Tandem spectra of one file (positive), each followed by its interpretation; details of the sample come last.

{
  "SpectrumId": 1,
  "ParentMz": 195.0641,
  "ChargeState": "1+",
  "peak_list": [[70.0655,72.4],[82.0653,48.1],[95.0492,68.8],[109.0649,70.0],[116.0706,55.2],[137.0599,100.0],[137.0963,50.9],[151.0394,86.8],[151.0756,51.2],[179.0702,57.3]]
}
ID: Neutral losses: CO2 to 151.0756, C3H2O3 to 109.0649. By mass alone: 116.0706 C5H10NO2+. tR 1.0 min.

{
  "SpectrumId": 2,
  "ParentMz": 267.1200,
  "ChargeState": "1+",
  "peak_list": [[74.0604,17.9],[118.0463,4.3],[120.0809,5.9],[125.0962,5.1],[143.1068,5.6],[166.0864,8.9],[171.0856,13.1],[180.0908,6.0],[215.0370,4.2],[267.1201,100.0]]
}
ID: By mass alone: 120.0809 C8H10N+, 74.0604 C3H8NO+. Possible markers: 120.0809 (phenylalanine immonium). tR 1.0 min.

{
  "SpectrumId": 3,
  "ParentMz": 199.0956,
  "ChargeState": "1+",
  "peak_list": [[93.0700,39.5,"C7H9+ loss of C3H6O4"],[95.0493,100.0,"C6H7O+ loss of C4H8O3"],[99.0442,24.4,"C5H7O2+ loss of C5H8O2"],[135.0805,63.1],[139.0755,33.9,"C8H11O2+ loss of C2H4O2"],[140.0469,66.2,"C7H8O3+•"],[153.0912,42.6],[163.0756,34.6,"C10H11O2+ loss of 2 H2O"],[181.0860,78.0,"C10H13O3+ loss of H2O"],[199.0951,40.1,"C10H15O4+ (precursor)"]]
}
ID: Ion formula C10H15O4+; adduct and structure open. A better scan would help confirm this. (p = 0.94). tR 1.1 min.

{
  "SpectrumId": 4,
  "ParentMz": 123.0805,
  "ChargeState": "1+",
  "peak_list": [[56.9653,28.4],[67.0547,33.4,"C5H7+ loss of C3H4O"],[79.0181,100.0,"C5H3O+ loss of C3H8"],[81.0701,22.2,"C6H9+ loss of C2H2O"],[88.0233,61.3],[93.0700,11.4,"C7H9+ loss of CH2O"],[95.0493,12.7,"C6H7O+ loss of C2H4"],[95.0856,51.9,"C7H11+ loss of CO"],[105.0700,12.0,"C8H9+ loss of H2O"],[123.0805,80.4]]
}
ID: Ion C8H11O+, likely [M+H]+ of C8H10O; structure open. (p = 0.85). tR 1.1 min.

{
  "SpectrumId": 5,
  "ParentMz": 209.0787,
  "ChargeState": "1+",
  "peak_list": [[84.9599,46.8],[99.0443,22.2,"C5H7O2+ loss of C4H7NaO2"],[107.0857,18.3,"C8H11+ loss of CH3NaO4"],[109.0649,41.4,"C7H9O+ loss of C2H5NaO3"],[123.0805,19.5],[149.0964,27.9],[151.0757,49.3,"C9H11O2+ loss of H3NaO2"],[155.1069,84.0],[156.1104,19.5],[209.0789,100.0,"C9H14NaO4+ (precursor)"]]
}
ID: Ion formula C9H14NaO4+; adduct and structure open. This ion alone may not settle the call. (p = 0.96). tR 1.2 min.

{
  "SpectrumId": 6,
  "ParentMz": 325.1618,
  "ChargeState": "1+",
  "peak_list": [[85.0290,2.6,"C4H5O2+"],[85.0649,14.3,"C5H9O+"],[97.0287,2.9,"C5H5O2+"],[97.0651,3.0,"C6H9O+"],[107.0854,2.4,"C8H11+"],[125.0967,3.5],[149.0965,3.1],[167.1067,7.1,"C10H15O2+ loss of C5H11NaO4"],[307.1508,7.3,"C15H24NaO5+ loss of H2O"],[325.1628,100.0,"C15H26NaO6+ (precursor)"]]
}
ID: Ion formula probably C15H26NaO6+. A better scan would help confirm this. (p = 0.79). tR 1.2 min.

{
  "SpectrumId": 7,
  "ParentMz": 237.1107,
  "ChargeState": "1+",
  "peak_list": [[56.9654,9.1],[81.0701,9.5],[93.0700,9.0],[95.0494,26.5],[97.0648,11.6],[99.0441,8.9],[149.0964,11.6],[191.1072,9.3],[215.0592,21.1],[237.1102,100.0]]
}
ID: By mass alone: 95.0494 C6H7O+, 93.0700 C7H9+, 81.0701 C6H9+. tR 1.2 min.

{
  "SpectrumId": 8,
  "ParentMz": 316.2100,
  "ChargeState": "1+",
  "peak_list": [[84.0811,26.7,"C5H10N+"],[87.0443,48.8,"C4H7O2+"],[97.0650,31.5,"C6H9O+"],[99.0440,17.3,"C5H7O2+"],[141.0909,57.1,"C8H13O2+ loss of C8H17NO3"],[159.0657,22.7,"C7H11O4+ loss of C9H19NO"],[176.0920,21.4,"C7H14NO4+ loss of C9H16O"],[216.1234,100.0,"C10H18NO4+ loss of C6H12O"],[275.0807,10.9],[316.2119,95.8,"C16H30NO5+ (precursor)"]]
}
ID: Ion formula probably C16H30NO5+. (p = 0.73). tR 1.3 min.
Ranked candidates for C16H29NO5 [M+H]+: COC(=O)CCC(=O)OCCN1C(C)(C)CC(O)CC1(C)C 0.20 | C=C(CC(=O)OC)OOCCN1C(C)(C)CC(O)CC1(C)C 0.11 | something else 0.69

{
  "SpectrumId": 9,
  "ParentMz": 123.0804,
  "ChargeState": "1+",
  "peak_list": [[56.9653,30.3],[67.0547,35.2,"C5H7+ loss of C3H4O"],[70.0129,13.7],[79.0182,100.0,"C5H3O+ loss of C3H8"],[81.0701,26.8,"C6H9+ loss of C2H2O"],[88.0233,66.8],[93.0700,11.8,"C7H9+ loss of CH2O"],[95.0856,49.2,"C7H11+ loss of CO"],[105.0700,10.8,"C8H9+ loss of H2O"],[123.0805,76.3]]
}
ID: Ion C8H11O+, likely [M+H]+ of C8H10O; structure open. (p = 0.85). tR 1.3 min.

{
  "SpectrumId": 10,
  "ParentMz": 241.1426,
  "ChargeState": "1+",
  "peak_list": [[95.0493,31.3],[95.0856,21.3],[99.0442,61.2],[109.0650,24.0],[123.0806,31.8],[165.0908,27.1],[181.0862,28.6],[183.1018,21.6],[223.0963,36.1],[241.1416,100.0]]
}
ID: Neutral losses: C6H10O4 to 95.0856. By mass alone: 95.0856 C7H11+. tR 1.4 min.

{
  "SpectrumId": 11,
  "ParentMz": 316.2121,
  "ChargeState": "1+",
  "peak_list": [[85.0651,6.8,"C5H9O+"],[87.0441,9.5,"C4H7O2+"],[99.0442,7.7,"C5H7O2+"],[102.0915,27.7,"C5H12NO+"],[115.0390,7.7,"C5H7O3+"],[123.1170,10.4,"C9H15+ loss of C7H15NO5"],[159.0654,19.1,"C7H11O4+ loss of C9H19NO"],[176.0921,21.6,"C7H14NO4+ loss of C9H16O"],[216.1234,80.0,"C10H18NO4+ loss of C6H12O"],[316.2119,100.0,"C16H30NO5+ (precursor)"]]
}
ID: Tentatively COC(=O)CCC(=O)OCCN1C(C)(C)CC(O)CC1(C)C (C16H29NO5, [M+H]+). (p = 0.63). tR 1.5 min.
Ranked candidates for C16H29NO5 [M+H]+: COC(=O)CCC(=O)OCCN1C(C)(C)CC(O)CC1(C)C 0.63 | C=C(CC(=O)OC)OOCCN1C(C)(C)CC(O)CC1(C)C 0.06 | COC(=O)CCC(=O)OCCN1C(C)(C)CCC(O)C1(C)C 0.03 | something else 0.28

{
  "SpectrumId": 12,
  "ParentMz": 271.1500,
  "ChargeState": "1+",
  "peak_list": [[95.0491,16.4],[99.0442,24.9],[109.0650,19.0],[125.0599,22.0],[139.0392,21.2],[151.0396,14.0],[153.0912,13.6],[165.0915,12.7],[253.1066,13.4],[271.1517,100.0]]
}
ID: No confident match or formula. tR 1.5 min.

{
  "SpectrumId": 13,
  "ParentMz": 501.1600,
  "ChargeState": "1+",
  "peak_list": [[137.0598,100.0,"C8H9O2+"],[138.0632,15.1],[317.0860,3.0],[501.1580,65.7,"C20H30NaO13+ (precursor)"]]
}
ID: [M+Na]+ of C20H30O13; a weak lead is Kelampayoside A, COc1cc(OC2OC(COC3OCC(O)(CO)C3O)C(O)C(O)C2O)cc(OC)c1OC or something close to it. (p = 0.60). tR 1.5 min.
Ranked candidates for C20H30O13 [M+Na]+: Kelampayoside A, COc1cc(OC2OC(COC3OCC(O)(CO)C3O)C(O)C(O)C2O)cc(OC)c1OC 0.10 | COc1cc(OC2OC(COC3OCC(O)C(O)C3O)C(O)C(O)C2O)cc(OC)c1OC 0.05 | something else 0.85

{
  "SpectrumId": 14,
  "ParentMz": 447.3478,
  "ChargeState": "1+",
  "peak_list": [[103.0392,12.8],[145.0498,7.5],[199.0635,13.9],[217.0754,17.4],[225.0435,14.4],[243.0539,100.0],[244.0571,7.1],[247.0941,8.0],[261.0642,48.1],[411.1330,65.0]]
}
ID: By mass alone: 103.0392 C4H7O3+. tR 1.6 min.

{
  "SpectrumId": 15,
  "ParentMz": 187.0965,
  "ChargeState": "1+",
  "peak_list": [[79.0545,9.4,"C6H7+ loss of C3H8O4"],[81.0701,21.7,"C6H9+ loss of C3H6O4"],[95.0856,33.9,"C7H11+ loss of C2H4O4"],[105.0700,10.9,"C8H9+ loss of CH6O4"],[123.0805,100.0],[127.0390,21.0,"C6H7O3+ loss of C3H8O"],[141.0910,12.0,"C8H13O2+ loss of CH2O2"],[151.0755,40.0,"C9H11O2+ loss of 2 H2O"],[155.0340,39.7],[169.0861,20.1,"C9H13O3+ loss of H2O"]]
}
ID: Ion C9H15O4+, likely [M+H]+ of C9H14O4; structure open. (p = 0.88). tR 1.6 min.

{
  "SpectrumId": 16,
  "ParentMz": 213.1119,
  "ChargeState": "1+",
  "peak_list": [[95.0856,26.6,"C7H11+ loss of C4H6O4"],[107.0492,64.6,"C7H7O+ loss of C4H10O3"],[135.0805,63.3],[140.0468,49.7,"C7H8O3+•"],[153.0911,55.3],[155.0704,66.2,"C8H11O3+ loss of C3H6O"],[163.0392,48.7],[163.0755,28.0,"C10H11O2+ loss of CH6O2"],[167.0704,100.0,"C9H11O3+ loss of C2H6O"],[195.1017,41.0,"C11H15O3+ loss of H2O"]]
}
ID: Ion formula C11H17O4+; adduct and structure open. Class: Phenols. A better scan would help confirm this. (p = 0.98). tR 1.6 min.

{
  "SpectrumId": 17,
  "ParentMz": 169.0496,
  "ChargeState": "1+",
  "peak_list": [[81.0337,5.8,"C5H5O+ loss of C3H4O3"],[81.0701,6.4,"C6H9+ loss of C2O4"],[109.0285,32.7,"C6H5O2+ loss of C2H4O2"],[109.0649,10.5],[111.0441,5.3,"C6H7O2+ loss of C2H2O2"],[126.0312,19.0,"C6H6O3+•"],[141.0546,100.0,"C7H9O3+ loss of CO"],[141.0907,5.0],[154.0262,6.7],[169.0497,56.1,"C8H9O4+ (precursor)"]]
}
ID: Ion C8H9O4+, likely [M+H]+ of C8H8O4; structure open. (p = 0.83). tR 1.7 min.
Ranked candidates for C8H8O4 [M+H]+: 2,6-Dimethoxyquinone, COC1=CC(=O)C=C(OC)C1=O 0.30 | 2,5-Dimethoxy-1,4-benzoquinone, COC1=CC(=O)C(OC)=CC1=O 0.17 | 4,5-dimethoxycyclohexa-3,5-diene-1,2-dione, COC1=CC(=O)C(=O)C=C1OC 0.09 | 3,5-dimethoxycyclohexa-3,5-diene-1,2-dione, COC1=CC(=O)C(=O)C(OC)=C1 0.05 | something else 0.39

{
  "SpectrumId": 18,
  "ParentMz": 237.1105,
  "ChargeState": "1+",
  "peak_list": [[95.0493,44.0,"C6H7O+ loss of C5H11NaO3"],[99.0441,45.5,"C5H7O2+ loss of C6H11NaO2"],[109.0649,34.5,"C7H9O+ loss of C4H9NaO3"],[111.0806,59.9,"C7H11O+ loss of C4H7NaO3"],[123.0805,37.8],[179.1068,52.1,"C11H15O2+ loss of H3NaO2"],[199.0277,37.0],[217.0385,100.0],[221.1151,45.1],[221.1299,42.4]]
}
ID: Ion formula probably C11H18NaO4+. This ion alone may not settle the call. (p = 0.80). tR 1.8 min.

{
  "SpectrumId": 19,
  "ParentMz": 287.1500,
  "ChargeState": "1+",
  "peak_list": [[95.0494,27.1,"C6H7O+ loss of C8H16O5"],[99.0442,38.1,"C5H7O2+ loss of C9H16O4"],[125.0598,100.0,"C7H9O2+ loss of C7H14O4"],[127.0755,32.3,"C7H11O2+ loss of C7H12O4"],[185.0807,37.8,"C9H13O4+ loss of C5H10O2"],[205.1230,27.0,"C13H17O2+ loss of CH6O4"],[209.1175,79.6,"C12H17O3+ loss of C2H6O3"],[216.0653,32.1],[233.1179,36.9,"C14H17O3+ loss of 3 H2O"],[251.1278,55.5,"C14H19O4+ loss of 2 H2O"]]
}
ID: Ion C14H23O6+, likely [M+H]+ of C14H22O6; structure open. (p = 0.85). tR 1.8 min.

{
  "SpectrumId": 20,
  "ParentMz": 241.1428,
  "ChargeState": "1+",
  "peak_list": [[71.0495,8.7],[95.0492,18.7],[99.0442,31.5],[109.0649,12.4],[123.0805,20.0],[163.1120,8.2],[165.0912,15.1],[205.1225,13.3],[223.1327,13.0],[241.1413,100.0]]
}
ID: Neutral losses: H2O to 223.1327, 2 H2O to 205.1225. Formula candidates: C13H21O4+ 0.90. Top candidate: [M+H]+ of C13H20O4. Assuming C13H21O4+: peaks explained: 223.1327 C13H19O3+, 205.1225 C13H17O2+, 165.0912 C10H13O2+, 163.1120 C11H15O+, 109.0649 C7H9O+, 99.0442 C5H7O2+, 95.0492 C6H7O+, 71.0495 C4H7O+. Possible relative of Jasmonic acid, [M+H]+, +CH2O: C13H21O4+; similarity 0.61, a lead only. tR 1.8 min.

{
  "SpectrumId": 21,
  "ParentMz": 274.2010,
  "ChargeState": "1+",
  "peak_list": [[95.0492,40.5,"C6H7O+ loss of C8H21NO3"],[99.0442,40.6,"C5H7O2+ loss of C9H21NO2"],[109.0650,21.4,"C7H9O+ loss of C7H19NO3"],[135.1172,16.9,"C10H15+ loss of C4H13NO4"],[151.1120,18.6],[153.0912,100.0],[169.1225,15.5,"C10H17O2+ loss of C4H11NO2"],[179.0706,19.1],[211.1329,66.0,"C12H19O3+ loss of C2H9NO"],[221.1171,19.3]]
}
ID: Ion formula probably C14H28NO4+. A better scan would help confirm this. (p = 0.75). tR 1.9 min.

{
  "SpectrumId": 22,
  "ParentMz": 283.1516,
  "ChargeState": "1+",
  "peak_list": [[95.0492,3.8,"C6H7O+ loss of C7H17NaO4"],[99.0442,8.4,"C5H7O2+ loss of C8H17NaO3"],[109.0649,2.8,"C7H9O+ loss of C6H15NaO4"],[123.0805,2.2],[165.0912,2.3,"C10H13O2+ loss of C3H11NaO3"],[205.1224,2.6,"C13H17O2+ loss of H7NaO3"],[225.1103,4.5,"C10H18NaO4+ loss of C3H6O"],[247.1328,3.8],[265.1417,18.4,"C13H22NaO4+ loss of H2O"],[283.1511,100.0,"C13H24NaO5+ (precursor)"]]
}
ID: Ion formula probably C13H24NaO5+. A better scan would help confirm this. (p = 0.85). tR 1.9 min.

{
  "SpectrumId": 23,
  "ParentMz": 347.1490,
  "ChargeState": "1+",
  "peak_list": [[196.0064,41.4],[211.0756,100.0,"C14H11O2+ loss of C5H12O4"],[212.0789,5.4],[225.0914,13.3,"C15H13O2+ loss of C4H10O4"],[251.1068,10.8,"C17H15O2+ loss of C2H8O4"],[253.0859,16.9,"C16H13O3+ loss of C3H10O3"],[257.0961,5.9,"C19H13O+ loss of H10O5"],[275.1065,12.3,"C19H15O2+ loss of H8O4"],[293.1167,5.0,"C19H17O3+ loss of 3 H2O"],[311.1269,6.0,"C19H19O4+ loss of 2 H2O"]]
}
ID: [M+H]+ of C19H22O6; a weak lead is Oc1ccc2cc1-c1cc(ccc1O)CC(O)C(O)CC(O)C(O)C2 or something close to it. (p = 0.50). tR 1.9 min.
Ranked candidates for C19H22O6 [M+H]+: Oc1ccc2cc1-c1cc(ccc1O)CC(O)C(O)CC(O)C(O)C2 0.35 | Oc1ccc2cc1-c1cc(ccc1O)CC(O)C(O)C(O)CC(O)C2 0.11 | something else 0.54

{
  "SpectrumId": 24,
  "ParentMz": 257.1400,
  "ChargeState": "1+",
  "peak_list": [[97.0649,30.1,"C6H9O+ loss of C7H12O4"],[99.0442,100.0,"C5H7O2+ loss of C8H14O3"],[107.0856,45.5,"C8H11+ loss of C5H10O5"],[109.0649,33.6,"C7H9O+ loss of C6H12O4"],[123.0806,32.0],[125.0962,43.2],[133.0649,38.0,"C9H9O+ loss of C4H12O4"],[137.0599,61.5,"C8H9O2+ loss of C5H12O3"],[141.0911,37.8,"C8H13O2+ loss of C5H8O3"],[153.0913,37.9]]
}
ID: Ion formula probably C13H21O5+. A better scan would help confirm this. (p = 0.68). tR 1.9 min.
Ranked candidates for C13H20O5 [M+H]+: 2-[4-(3-Hydroxypropyl)-2-methoxyphenoxy]-1,3-propanediol, COc1cc(CCCO)ccc1OC(CO)CO 0.16 | something else 0.84

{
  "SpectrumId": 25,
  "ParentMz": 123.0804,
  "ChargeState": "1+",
  "peak_list": [[56.9653,30.9],[67.0546,20.2,"C5H7+ loss of C3H4O"],[70.0129,14.0],[79.0181,100.0,"C5H3O+ loss of C3H8"],[79.0545,32.0,"C6H7+ loss of C2H4O"],[81.0701,16.1,"C6H9+ loss of C2H2O"],[88.0233,60.0],[95.0856,36.0,"C7H11+ loss of CO"],[105.0700,11.7,"C8H9+ loss of H2O"],[123.0805,47.6]]
}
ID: Ion C8H11O+, likely [M+H]+ of C8H10O; structure open. (p = 0.85). tR 2.0 min.

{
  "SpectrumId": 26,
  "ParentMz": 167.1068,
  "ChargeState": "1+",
  "peak_list": [[81.0701,12.9,"C6H9+ loss of C4H6O2"],[84.9598,78.4],[102.9703,20.6],[107.0856,29.5,"C8H11+ loss of C2H4O2"],[109.0648,100.0,"C7H9O+ loss of C3H6O"],[121.1012,12.6],[125.0961,17.5],[131.0855,11.2,"C10H11+ loss of 2 H2O"],[149.0962,24.4],[167.1067,18.8,"C10H15O2+ (precursor)"]]
}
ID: Ion C10H15O2+, likely [M+H]+ of C10H14O2; structure open. (p = 0.83). tR 2.0 min.

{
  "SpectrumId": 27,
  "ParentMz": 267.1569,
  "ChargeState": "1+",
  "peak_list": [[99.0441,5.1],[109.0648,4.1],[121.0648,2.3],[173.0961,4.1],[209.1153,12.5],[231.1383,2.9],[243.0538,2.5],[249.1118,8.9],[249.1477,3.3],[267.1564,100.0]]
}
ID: Neutral losses: H2O to 249.1477. tR 2.1 min.

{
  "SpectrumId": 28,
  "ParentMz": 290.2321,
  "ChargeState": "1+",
  "peak_list": [[99.0442,65.6,"C5H7O2+ loss of C10H25NO2"],[101.0598,54.8,"C5H9O2+ loss of C10H23NO2"],[125.0598,43.0,"C7H9O2+ loss of C8H23NO2"],[127.0754,37.2,"C7H11O2+ loss of C8H21NO2"],[153.0912,37.4],[169.0861,49.6],[195.1017,70.6],[209.1537,52.6,"C13H21O2+ loss of C2H11NO2"],[237.1122,100.0],[255.1228,93.1]]
}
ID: Ion formula probably C15H32NO4+. (p = 0.61). tR 2.1 min.

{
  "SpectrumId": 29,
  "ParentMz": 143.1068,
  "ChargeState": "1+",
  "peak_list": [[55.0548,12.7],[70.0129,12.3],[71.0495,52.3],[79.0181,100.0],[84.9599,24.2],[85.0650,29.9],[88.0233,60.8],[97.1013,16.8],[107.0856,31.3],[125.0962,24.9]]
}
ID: Ion C8H15O2+, likely [M+H]+ of C8H14O2; structure open. Much of the strong signal is not assigned to this ion. tR 2.2 min.

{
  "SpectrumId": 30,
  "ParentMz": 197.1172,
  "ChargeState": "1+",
  "peak_list": [[109.0649,55.4,"C7H9O+ loss of C4H8O2"],[109.1013,57.2,"C8H13+ loss of C3H4O3"],[119.0857,56.6,"C9H11+ loss of C2H6O3"],[133.1012,93.6],[137.0961,98.1,"C9H13O+ loss of C2H4O2"],[151.0392,100.0],[151.1119,65.7,"C10H15O+ loss of CH2O2"],[161.0962,57.4,"C11H13O+ loss of 2 H2O"],[179.1067,93.0,"C11H15O2+ loss of H2O"],[197.1171,60.4,"C11H17O3+ (precursor)"]]
}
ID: Ion formula C11H17O3+; adduct and structure open. (p = 1.00). tR 2.2 min.

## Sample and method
Organism: Homo sapiens
Instrument: Q Exactive
Sample: material: oral cavity; clinical group: healthy; method: C18 positive ESI, Q Exactive; extract: ethanol-water (9:1)
Dataset: Amerindians UrbanizationGradient
